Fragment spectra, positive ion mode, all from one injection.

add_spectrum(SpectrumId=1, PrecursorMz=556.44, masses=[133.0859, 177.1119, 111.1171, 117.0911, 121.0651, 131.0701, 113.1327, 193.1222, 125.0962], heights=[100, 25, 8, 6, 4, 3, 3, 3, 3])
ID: Low-mass fragments fit 133.0859 C6H13O3+, 117.0911 C6H13O2+, 111.1171 C8H15+. Commonly read as 133.0859 (polyethylene glycol unit), though other structures fit. No confident formula. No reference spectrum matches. Elutes at 334 s.

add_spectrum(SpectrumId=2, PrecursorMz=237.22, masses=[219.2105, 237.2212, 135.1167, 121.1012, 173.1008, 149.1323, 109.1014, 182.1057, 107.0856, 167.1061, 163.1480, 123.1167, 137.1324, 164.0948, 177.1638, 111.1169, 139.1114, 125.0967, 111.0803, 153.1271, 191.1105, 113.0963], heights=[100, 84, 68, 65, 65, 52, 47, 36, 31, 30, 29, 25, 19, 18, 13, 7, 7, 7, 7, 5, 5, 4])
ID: Low-mass fragments fit 163.1480 C12H19+, 149.1323 C11H17+, 137.1324 C10H17+, 135.1167 C10H15+, 125.0967 C8H13O+, 123.1167 C9H15+, 111.1169 C8H15+, 111.0803 C7H11O+, 109.1014 C8H13+, 107.0856 C8H11+. No confident formula. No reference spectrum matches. Elutes at 361 s.

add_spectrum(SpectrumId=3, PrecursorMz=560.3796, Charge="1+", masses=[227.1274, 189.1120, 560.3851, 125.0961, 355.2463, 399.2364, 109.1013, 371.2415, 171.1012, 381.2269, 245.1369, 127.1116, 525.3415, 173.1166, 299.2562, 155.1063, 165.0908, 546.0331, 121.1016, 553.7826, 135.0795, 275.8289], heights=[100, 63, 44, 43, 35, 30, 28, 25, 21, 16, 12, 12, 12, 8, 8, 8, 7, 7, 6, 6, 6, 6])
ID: Low-mass fragments fit 127.1116 C8H15O+, 125.0961 C8H13O+, 109.1013 C8H13+. No confident formula. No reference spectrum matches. Elutes at 374 s.

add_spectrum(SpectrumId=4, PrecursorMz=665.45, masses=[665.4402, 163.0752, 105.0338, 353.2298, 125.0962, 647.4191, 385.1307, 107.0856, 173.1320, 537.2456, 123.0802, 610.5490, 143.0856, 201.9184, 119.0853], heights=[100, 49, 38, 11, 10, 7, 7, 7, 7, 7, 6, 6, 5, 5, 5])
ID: Low-mass fragments fit 173.1320 C13H17+, 143.0856 C11H11+, 125.0962 C8H13O+, 123.0802 C8H11O+, 119.0853 C9H11+, 107.0856 C8H11+. No confident formula. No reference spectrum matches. Elutes at 329 s.

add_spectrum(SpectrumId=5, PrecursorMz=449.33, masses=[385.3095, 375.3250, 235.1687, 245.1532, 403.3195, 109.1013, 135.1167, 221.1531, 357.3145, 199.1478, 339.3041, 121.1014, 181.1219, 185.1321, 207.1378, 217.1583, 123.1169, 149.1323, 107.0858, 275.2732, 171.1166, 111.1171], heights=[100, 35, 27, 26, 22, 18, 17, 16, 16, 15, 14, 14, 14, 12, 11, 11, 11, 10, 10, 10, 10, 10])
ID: Low-mass fragments fit 171.1166 C13H15+, 149.1323 C11H17+, 135.1167 C10H15+, 123.1169 C9H15+, 111.1171 C8H15+, 109.1013 C8H13+, 107.0858 C8H11+. No confident formula. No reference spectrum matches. Elutes at 362 s.

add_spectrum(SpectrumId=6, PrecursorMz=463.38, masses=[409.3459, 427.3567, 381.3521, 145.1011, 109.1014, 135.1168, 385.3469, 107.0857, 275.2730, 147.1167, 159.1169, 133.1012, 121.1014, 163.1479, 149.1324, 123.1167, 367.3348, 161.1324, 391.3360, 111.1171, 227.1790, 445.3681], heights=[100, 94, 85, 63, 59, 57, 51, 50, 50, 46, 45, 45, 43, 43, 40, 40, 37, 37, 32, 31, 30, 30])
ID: Low-mass fragments fit 163.1479 C12H19+, 161.1324 C12H17+, 159.1169 C12H15+, 149.1324 C11H17+, 147.1167 C11H15+, 145.1011 C11H13+, 135.1168 C10H15+, 133.1012 C10H13+, 123.1167 C9H15+, 111.1171 C8H15+, 109.1014 C8H13+, 107.0857 C8H11+. No confident formula. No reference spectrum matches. Elutes at 357 s.

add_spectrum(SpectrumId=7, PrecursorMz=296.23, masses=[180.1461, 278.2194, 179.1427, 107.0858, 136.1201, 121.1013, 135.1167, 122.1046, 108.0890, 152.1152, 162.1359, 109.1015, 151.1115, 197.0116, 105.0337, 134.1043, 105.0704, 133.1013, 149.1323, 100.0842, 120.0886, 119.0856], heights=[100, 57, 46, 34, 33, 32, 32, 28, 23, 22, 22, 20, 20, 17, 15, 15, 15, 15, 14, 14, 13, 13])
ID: Composition C18H31O3+; not identified further. The selected precursor is its M+1 isotope peak. Elutes at 330 s.

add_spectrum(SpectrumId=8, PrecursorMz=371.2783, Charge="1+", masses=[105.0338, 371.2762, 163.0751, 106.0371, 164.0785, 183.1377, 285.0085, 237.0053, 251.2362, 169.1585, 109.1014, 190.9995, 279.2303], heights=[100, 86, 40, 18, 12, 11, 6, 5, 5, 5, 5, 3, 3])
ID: No confident formula. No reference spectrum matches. Elutes at 326 s.

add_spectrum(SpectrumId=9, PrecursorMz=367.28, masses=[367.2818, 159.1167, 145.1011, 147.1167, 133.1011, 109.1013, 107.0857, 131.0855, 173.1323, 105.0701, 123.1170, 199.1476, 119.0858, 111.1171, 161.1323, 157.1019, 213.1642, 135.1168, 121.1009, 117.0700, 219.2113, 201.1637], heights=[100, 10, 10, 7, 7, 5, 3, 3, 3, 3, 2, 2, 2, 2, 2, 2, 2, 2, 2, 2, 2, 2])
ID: Low-mass fragments fit 161.1323 C12H17+, 159.1167 C12H15+, 147.1167 C11H15+, 145.1011 C11H13+, 135.1168 C10H15+, 133.1011 C10H13+, 131.0855 C10H11+, 123.1170 C9H15+, 119.0858 C9H11+, 117.0700 C9H9+, 111.1171 C8H15+, 109.1013 C8H13+, 107.0857 C8H11+, 105.0701 C8H9+. No confident formula. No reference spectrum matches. Elutes at 356 s.

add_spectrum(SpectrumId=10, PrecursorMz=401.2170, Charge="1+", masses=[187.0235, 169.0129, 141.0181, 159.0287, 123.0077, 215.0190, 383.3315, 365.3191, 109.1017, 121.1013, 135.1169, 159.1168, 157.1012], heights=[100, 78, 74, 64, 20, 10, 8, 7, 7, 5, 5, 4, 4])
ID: Low-mass fragments fit 135.1169 C10H15+, 109.1017 C8H13+. No confident formula. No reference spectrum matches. Elutes at 378 s.

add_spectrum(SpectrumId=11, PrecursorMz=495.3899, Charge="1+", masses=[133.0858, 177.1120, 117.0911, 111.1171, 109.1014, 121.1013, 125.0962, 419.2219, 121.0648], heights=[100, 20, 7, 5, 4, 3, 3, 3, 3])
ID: Low-mass fragments fit 133.0858 C6H13O3+, 117.0911 C6H13O2+, 111.1171 C8H15+. Commonly read as 133.0858 (polyethylene glycol unit), though other structures fit. No confident formula. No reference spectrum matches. Elutes at 346 s.

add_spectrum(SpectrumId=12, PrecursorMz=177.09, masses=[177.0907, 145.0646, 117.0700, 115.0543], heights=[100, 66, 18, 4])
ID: Low-mass fragments fit 117.0700 C9H9+, 115.0543 C9H7+. No confident formula. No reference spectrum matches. Elutes at 334 s.

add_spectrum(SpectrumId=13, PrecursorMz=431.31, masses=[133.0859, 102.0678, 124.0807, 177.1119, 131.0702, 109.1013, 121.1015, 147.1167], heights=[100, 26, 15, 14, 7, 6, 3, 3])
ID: Low-mass fragments fit 133.0859 C6H13O3+, 131.0702 C6H11O3+, 109.1013 C8H13+. Commonly read as 133.0859 (polyethylene glycol unit), though other structures fit. No confident formula. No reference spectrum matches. Elutes at 355 s.

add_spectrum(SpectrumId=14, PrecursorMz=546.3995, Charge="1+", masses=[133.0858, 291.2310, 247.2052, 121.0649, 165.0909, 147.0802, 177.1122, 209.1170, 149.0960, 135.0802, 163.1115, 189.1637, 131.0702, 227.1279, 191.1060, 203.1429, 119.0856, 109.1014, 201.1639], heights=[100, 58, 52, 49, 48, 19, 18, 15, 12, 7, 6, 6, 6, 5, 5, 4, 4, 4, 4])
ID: Low-mass fragments fit 163.1115 C11H15O+, 149.0960 C10H13O+, 135.0802 C9H11O+, 133.0858 C6H13O3+, 131.0702 C6H11O3+, 121.0649 C8H9O+. Commonly read as 133.0858 (polyethylene glycol unit), though other structures fit. No confident formula. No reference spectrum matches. Elutes at 350 s.

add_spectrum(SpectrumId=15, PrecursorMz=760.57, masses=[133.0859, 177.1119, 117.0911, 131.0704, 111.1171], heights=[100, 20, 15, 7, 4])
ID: Low-mass fragments fit 133.0859 C6H13O3+, 131.0704 C6H11O3+, 117.0911 C6H13O2+. Commonly read as 133.0859 (polyethylene glycol unit), though other structures fit. No confident formula. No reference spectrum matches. Elutes at 364 s.

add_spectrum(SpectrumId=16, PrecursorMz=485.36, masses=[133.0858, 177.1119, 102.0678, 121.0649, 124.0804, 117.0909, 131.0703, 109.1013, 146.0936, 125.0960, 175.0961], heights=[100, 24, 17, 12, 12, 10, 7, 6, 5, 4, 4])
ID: Low-mass fragments fit 133.0858 C6H13O3+, 131.0703 C6H11O3+, 121.0649 C8H9O+, 117.0909 C6H13O2+, 109.1013 C8H13+. Commonly read as 133.0858 (polyethylene glycol unit), though other structures fit. No confident formula. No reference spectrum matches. Elutes at 334 s.

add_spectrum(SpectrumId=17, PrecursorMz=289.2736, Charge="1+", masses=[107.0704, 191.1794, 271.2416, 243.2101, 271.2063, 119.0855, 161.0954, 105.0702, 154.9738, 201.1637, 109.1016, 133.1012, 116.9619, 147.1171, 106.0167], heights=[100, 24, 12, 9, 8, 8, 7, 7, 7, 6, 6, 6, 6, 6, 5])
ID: Low-mass fragments fit 107.0704 C4H11O3+. No confident formula. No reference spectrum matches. Elutes at 374 s.

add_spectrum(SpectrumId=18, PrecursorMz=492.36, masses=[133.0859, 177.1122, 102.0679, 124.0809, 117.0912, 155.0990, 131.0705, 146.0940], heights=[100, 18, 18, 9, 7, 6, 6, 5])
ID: Low-mass fragments fit 133.0859 C6H13O3+, 131.0705 C6H11O3+, 117.0912 C6H13O2+. Commonly read as 133.0859 (polyethylene glycol unit), though other structures fit. No confident formula. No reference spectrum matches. Elutes at 358 s.

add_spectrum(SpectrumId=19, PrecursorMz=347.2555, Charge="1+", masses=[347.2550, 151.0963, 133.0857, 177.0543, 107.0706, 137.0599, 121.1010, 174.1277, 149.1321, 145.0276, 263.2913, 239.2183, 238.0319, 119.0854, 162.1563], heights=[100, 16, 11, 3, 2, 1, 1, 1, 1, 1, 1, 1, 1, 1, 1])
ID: Low-mass fragments fit 149.1321 C11H17+, 133.0857 C6H13O3+, 107.0706 C4H11O3+. Commonly read as 133.0857 (polyethylene glycol unit), though other structures fit. No confident formula. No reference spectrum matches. Elutes at 379 s.

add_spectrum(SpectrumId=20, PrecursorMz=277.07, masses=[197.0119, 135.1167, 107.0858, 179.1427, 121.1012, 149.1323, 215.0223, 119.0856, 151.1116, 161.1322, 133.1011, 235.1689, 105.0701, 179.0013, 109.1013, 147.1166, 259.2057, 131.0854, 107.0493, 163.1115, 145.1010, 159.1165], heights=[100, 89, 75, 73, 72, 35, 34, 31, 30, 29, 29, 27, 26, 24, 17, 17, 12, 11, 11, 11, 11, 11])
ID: Low-mass fragments fit 131.0854 C10H11+, 119.0856 C9H11+, 109.1013 C8H13+, 107.0858 C8H11+, 107.0493 C7H7O+, 105.0701 C8H9+. No confident formula. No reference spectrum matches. Elutes at 329 s.

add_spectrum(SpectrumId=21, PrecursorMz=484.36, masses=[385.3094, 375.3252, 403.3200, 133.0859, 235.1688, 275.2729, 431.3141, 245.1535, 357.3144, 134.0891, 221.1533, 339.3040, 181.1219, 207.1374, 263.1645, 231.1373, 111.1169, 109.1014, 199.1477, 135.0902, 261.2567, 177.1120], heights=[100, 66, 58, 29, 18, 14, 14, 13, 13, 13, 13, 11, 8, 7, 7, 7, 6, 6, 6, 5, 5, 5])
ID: Low-mass fragments fit 133.0859 C6H13O3+, 111.1169 C8H15+, 109.1014 C8H13+. Commonly read as 133.0859 (polyethylene glycol unit), though other structures fit. No confident formula. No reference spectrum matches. Elutes at 362 s.

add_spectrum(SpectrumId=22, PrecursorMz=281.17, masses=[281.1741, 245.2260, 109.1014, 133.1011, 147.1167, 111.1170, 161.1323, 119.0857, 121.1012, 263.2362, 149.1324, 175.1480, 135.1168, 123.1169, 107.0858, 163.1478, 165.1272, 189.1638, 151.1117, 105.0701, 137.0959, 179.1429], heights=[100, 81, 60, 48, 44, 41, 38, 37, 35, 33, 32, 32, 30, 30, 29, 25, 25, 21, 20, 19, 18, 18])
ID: Low-mass fragments fit 165.1272 C11H17O+, 161.1323 C12H17+, 151.1117 C10H15O+, 149.1324 C11H17+, 147.1167 C11H15+, 137.0959 C9H13O+, 135.1168 C10H15+, 133.1011 C10H13+, 123.1169 C9H15+, 119.0857 C9H11+, 111.1170 C8H15+, 109.1014 C8H13+, 107.0858 C8H11+, 105.0701 C8H9+. No confident formula. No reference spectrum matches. Elutes at 324 s.

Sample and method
Organisms in the study include: Homo sapiens, Felis catus
Acquired on: qExactive
This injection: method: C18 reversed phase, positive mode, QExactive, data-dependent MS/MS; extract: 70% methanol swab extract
Study: Fermentation Festival Samples GNPS
MassIVE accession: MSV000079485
